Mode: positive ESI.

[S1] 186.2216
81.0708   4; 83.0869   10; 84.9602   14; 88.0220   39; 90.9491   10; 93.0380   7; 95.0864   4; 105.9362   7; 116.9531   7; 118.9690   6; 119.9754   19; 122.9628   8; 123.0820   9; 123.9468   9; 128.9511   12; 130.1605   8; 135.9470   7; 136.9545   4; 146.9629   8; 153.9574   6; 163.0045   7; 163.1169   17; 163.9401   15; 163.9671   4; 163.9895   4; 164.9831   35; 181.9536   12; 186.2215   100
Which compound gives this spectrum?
Best ion formula, uncertain: C12H28N+. This spectrum alone may not be enough to confirm it. Some main peaks are unassigned, so the spectrum may be mixed. Retention time: 176 s.

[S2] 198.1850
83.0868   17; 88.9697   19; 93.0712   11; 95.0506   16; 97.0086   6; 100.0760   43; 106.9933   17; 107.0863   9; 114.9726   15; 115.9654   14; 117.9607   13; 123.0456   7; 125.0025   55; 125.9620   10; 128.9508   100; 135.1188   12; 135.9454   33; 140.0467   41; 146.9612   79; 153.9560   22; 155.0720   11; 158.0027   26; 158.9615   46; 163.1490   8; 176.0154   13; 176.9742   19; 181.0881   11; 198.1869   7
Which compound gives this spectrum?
Best ion formula, uncertain: C12H24NO+. This spectrum alone may not be enough to confirm it. Some main peaks are unassigned, so the spectrum may be mixed. Retention time: 225 s.

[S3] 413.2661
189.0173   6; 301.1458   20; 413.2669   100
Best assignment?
The ion is C24H38NaO4+. This scan alone may not settle the call. Retention time: 229 s.

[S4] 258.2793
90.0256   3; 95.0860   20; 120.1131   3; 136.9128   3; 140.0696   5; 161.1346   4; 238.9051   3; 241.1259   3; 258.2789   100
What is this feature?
Best ion formula, uncertain: C16H36NO+. This scan alone may not settle the call. Retention time: 299 s.

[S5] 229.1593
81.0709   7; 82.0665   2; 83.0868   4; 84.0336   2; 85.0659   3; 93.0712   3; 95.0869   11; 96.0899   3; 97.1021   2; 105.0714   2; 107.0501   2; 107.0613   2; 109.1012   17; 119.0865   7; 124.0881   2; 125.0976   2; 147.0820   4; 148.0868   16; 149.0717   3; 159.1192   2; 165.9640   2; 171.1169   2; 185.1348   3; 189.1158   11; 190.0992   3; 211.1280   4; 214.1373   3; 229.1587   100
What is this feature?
The ion is C16H21O+. May be an in-source fragment. Retention time: 312 s.

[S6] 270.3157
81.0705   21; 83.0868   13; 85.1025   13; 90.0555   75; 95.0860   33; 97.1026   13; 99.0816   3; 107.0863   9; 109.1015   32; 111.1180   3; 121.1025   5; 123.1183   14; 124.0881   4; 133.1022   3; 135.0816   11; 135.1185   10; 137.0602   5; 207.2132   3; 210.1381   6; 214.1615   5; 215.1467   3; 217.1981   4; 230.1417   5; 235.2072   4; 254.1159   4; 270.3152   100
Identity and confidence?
Best ion formula, uncertain: C18H40N+. This scan alone may not settle the call. Retention time: 312 s.

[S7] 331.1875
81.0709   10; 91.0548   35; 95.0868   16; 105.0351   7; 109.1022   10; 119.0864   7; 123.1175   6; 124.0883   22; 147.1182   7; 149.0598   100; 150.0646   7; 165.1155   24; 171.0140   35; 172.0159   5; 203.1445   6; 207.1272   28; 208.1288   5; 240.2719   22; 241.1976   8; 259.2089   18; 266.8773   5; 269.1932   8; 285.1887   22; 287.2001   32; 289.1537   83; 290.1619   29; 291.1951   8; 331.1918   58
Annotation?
Best ion formula, uncertain: C20H27O4+. Retention time: 314 s.

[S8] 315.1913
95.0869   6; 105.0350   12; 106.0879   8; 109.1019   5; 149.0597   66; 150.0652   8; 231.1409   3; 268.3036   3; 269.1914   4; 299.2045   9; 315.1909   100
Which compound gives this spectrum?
Best ion formula, uncertain: C15H27N2O5+. This spectrum alone may not be enough to confirm it. Retention time: 317 s.
Assigned peaks: m/z 315.1909 C15H27N2O5+ precursor; m/z 149.0597 C9H9O2+; m/z 109.1019 C8H13+

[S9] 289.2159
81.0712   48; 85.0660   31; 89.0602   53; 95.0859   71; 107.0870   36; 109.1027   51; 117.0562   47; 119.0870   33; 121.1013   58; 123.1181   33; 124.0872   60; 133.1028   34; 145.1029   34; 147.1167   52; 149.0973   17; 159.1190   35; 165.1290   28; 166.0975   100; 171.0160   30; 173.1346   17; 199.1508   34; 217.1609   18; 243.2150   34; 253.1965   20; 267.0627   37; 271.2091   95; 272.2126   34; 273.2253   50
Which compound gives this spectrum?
Neutral losses: 2 H2O to 253.1965. By mass alone: 147.1167 C11H15+, 121.1013 C9H13+, 95.0859 C7H11+, 89.0602 C4H9O2+. Often a marker: 89.0602 (polyethylene glycol unit); isomers are possible. Retention time: 318 s.

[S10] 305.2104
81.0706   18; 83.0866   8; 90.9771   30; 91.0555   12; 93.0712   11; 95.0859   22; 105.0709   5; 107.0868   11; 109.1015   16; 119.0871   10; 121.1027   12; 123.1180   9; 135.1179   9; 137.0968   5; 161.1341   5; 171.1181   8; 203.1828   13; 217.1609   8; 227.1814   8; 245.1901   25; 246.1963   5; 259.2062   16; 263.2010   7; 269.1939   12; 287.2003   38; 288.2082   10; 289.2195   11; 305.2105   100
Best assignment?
The ion is C19H29O3+. Retention time: 319 s.

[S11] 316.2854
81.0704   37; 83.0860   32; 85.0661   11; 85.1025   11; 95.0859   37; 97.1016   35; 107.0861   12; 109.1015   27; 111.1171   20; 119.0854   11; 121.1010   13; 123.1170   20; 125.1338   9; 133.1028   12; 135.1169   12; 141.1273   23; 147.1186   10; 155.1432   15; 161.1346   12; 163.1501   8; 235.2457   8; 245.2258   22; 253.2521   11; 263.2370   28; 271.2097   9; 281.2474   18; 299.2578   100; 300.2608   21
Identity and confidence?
C18H38NO3+; most likely C18H34O3 as [M+NH4]+. No structure assigned. Class: Fatty Acyls. Retention time: 332 s.
Assigned peaks: m/z 281.2474 C18H33O2+; m/z 263.2370 C18H31O+; m/z 155.1432 C10H19O+; m/z 141.1273 C9H17O+; m/z 135.1169 C10H15+; m/z 125.1338 C9H17+; m/z 123.1170 C9H15+; m/z 121.1010 C9H13+; m/z 119.0854 C9H11+; m/z 111.1171 C8H15+; m/z 109.1015 C8H13+; m/z 107.0861 C8H11+; m/z 97.1016 C7H13+; m/z 95.0859 C7H11+; m/z 83.0860 C6H11+; m/z 81.0704 C6H9+
Candidates for C18H34O3 [M+NH4]+, with the chance of each: FA 18:1+1O, CCCCCCCCC1OC1CCCCCCCC(=O)O (0.29); 10-Oxooctadecanoic acid, CCCCCCCCC(=O)CCCCCCCCC(=O)O (0.25); 9-Oxooctadecanoic acid, CCCCCCCCCC(=O)CCCCCCCC(=O)O (0.04); something else (0.42)

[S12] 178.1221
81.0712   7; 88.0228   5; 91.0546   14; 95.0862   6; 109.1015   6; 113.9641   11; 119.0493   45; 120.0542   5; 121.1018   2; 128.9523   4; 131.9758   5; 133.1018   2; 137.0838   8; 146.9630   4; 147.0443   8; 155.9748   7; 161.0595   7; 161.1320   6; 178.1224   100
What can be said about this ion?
C11H16NO+; most likely C11H15NO as [M+H]+. No structure assigned. This scan alone may not settle the call. Retention time: 332 s.
Assigned peaks: m/z 178.1224 C11H16NO+ precursor; m/z 137.0838 C8H11NO+•; m/z 133.1018 C10H13+; m/z 121.1018 C9H13+; m/z 119.0493 C8H7O+; m/z 109.1015 C8H13+; m/z 95.0862 C7H11+; m/z 91.0546 C7H7+

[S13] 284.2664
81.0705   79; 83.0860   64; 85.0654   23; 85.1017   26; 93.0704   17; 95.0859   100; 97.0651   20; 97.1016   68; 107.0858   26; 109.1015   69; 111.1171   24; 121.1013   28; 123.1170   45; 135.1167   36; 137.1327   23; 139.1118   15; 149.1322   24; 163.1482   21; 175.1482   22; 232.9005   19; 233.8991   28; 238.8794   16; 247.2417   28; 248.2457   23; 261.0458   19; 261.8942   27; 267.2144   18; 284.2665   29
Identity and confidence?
Neutral losses: 2 H2O to 248.2457. By mass alone: 83.0860 C6H11+, 81.0705 C6H9+. Retention time: 336 s.

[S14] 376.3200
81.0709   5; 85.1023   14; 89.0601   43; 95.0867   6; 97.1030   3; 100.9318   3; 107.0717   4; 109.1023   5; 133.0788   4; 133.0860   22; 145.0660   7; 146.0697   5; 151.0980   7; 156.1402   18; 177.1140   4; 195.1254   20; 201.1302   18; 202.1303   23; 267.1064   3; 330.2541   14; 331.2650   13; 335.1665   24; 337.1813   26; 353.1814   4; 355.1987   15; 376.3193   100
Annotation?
By mass alone: 151.0980 C7H11N4+, 133.0860 C6H13O3+, 89.0601 C4H9O2+. Often a marker: 133.0860 (polyethylene glycol unit), 89.0601 (polyethylene glycol unit); isomers are possible. Retention time: 337 s.

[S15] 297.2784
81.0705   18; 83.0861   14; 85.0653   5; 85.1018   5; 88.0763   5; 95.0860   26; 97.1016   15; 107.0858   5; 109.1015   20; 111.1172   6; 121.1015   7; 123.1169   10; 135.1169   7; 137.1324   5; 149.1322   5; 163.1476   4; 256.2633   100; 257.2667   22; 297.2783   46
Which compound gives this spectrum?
C19H37O2+; most likely C19H36O2 as [M+H]+. No structure assigned. Retention time: 343 s.

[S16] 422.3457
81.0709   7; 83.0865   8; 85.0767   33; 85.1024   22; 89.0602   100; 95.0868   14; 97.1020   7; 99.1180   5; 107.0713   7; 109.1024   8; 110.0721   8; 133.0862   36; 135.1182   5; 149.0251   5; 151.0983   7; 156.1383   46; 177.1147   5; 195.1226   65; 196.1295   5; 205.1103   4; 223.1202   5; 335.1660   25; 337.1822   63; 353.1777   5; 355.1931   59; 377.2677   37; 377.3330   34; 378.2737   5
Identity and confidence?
By mass alone: 156.1383 C9H18NO+, 151.0983 C7H11N4+, 133.0862 C6H13O3+, 97.1020 C7H13+, 89.0602 C4H9O2+, 85.0767 C4H9N2+. Often a marker: 133.0862 (polyethylene glycol unit), 89.0602 (polyethylene glycol unit); isomers are possible. Retention time: 349 s.

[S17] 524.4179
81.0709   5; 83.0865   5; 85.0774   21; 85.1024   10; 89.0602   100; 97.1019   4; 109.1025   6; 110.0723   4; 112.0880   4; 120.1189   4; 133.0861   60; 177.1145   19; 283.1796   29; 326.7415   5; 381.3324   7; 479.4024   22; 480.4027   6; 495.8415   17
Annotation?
Best ion formula, uncertain: C27H58NO8+. Retention time: 353 s.
Assigned peaks: m/z 283.1796 C15H25NO4+•; m/z 109.1025 C8H13+; m/z 97.1019 C7H13+; m/z 85.1024 C6H13+; m/z 83.0865 C6H11+; m/z 81.0709 C6H9+

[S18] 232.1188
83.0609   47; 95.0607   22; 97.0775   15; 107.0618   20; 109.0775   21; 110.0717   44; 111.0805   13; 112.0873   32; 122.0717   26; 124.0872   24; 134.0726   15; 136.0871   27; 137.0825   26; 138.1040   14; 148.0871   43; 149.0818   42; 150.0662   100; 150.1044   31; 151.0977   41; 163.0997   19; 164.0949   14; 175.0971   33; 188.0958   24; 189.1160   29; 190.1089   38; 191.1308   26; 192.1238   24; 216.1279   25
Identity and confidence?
Best ion formula, uncertain: C11H14N5O+. This spectrum alone may not be enough to confirm it. Retention time: 423 s.
Assigned peaks: m/z 190.1089 C9H12N5+; m/z 164.0949 C9H12N2O+•; m/z 151.0977 C7H11N4+; m/z 150.0662 C7H8N3O+; m/z 149.0818 C7H9N4+; m/z 148.0871 C8H10N3+; m/z 137.0825 C6H9N4+; m/z 136.0871 C7H10N3+; m/z 124.0872 C6H10N3+; m/z 122.0717 C6H8N3+; m/z 112.0873 C5H10N3+; m/z 111.0805 C7H11O+; m/z 110.0717 C5H8N3+; m/z 95.0607 C5H7N2+; m/z 83.0609 C4H7N2+

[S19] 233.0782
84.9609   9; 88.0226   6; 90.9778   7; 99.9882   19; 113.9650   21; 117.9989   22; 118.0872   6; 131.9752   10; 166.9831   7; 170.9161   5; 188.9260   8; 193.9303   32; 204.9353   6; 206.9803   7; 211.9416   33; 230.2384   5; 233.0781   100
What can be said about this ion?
Likely inorganic or metal-containing ion. Retention time: 540 s.

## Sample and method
Source given for the study: drinking fountain
Instrument: Q Exactive
Preparation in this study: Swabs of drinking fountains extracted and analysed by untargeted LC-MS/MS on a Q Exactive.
Setting: public drinking fountain
Material: drinking fountain swab
Study: Wide MS Course Human Habitat Group 5
